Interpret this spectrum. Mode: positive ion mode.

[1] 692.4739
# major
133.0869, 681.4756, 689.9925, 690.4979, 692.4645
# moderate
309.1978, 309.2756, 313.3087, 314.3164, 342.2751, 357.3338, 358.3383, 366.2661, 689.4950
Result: No confident match or formula. RT 31.6 min.

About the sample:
Sample origin: Bacteria (unidentified marine isolate)
Instrument: micrOTOF-Q II
Study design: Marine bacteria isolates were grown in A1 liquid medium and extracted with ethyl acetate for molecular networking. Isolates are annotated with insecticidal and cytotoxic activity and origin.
Sample: insecticidal activity class: C; medium: A1 liquid medium; extract: ethyl acetate; method: C18 reverse phase, ESI positive, micrOTOF-Q II; material: bacterial culture extract
Title: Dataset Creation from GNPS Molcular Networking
Tags: Marine, Bacteria
MassIVE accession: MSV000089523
